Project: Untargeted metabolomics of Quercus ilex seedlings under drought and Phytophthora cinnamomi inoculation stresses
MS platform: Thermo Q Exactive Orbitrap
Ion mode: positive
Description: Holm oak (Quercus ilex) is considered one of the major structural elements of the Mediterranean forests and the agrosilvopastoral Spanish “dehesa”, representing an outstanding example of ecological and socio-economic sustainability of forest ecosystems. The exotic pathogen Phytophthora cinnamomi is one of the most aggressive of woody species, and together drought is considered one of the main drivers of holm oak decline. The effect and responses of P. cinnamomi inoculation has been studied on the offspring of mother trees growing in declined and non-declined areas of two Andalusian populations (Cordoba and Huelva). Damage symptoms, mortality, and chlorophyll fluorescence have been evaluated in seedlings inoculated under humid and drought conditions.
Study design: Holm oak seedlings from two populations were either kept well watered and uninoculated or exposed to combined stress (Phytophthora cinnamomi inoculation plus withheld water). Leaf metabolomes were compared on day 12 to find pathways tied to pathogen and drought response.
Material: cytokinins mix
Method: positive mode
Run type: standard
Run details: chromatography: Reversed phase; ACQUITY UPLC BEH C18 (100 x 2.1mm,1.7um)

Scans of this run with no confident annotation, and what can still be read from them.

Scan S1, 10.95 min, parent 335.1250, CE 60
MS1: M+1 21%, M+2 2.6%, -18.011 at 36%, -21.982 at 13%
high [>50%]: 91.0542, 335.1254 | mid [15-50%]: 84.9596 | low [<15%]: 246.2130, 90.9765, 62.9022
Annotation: Likely Benzyl butyl phthalate, CCCCOC(=O)c1ccccc1C(=O)OCc1ccccc1 or a close isomer (C19H20O4, [M+Na]+). This scan alone may not settle the call. Confidence 0.81.
Annotated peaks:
  m/z 335.1254 C19H20NaO4+ precursor
  m/z 91.0542 C7H7+
Structure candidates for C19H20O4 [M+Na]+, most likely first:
  Benzyl butyl phthalate, CCCCOC(=O)c1ccccc1C(=O)OCc1ccccc1 (0.81)
  other (0.19)

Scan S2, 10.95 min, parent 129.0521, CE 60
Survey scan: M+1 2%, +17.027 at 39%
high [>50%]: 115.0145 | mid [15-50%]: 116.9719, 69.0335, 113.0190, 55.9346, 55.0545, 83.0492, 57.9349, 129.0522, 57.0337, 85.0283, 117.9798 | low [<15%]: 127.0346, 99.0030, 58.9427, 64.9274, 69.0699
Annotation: C4H10NaO3+; most likely C4H10O3 as [M+Na]+. No structure assigned. Some main peaks are unassigned, so the spectrum may be mixed.

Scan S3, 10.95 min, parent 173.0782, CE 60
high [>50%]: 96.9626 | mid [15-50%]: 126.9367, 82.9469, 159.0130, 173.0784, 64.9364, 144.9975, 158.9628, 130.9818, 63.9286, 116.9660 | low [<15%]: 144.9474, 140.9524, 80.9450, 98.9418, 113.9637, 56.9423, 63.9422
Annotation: Likely inorganic or metal-containing ion. Confidence 0.80. The spectrum may be mixed.
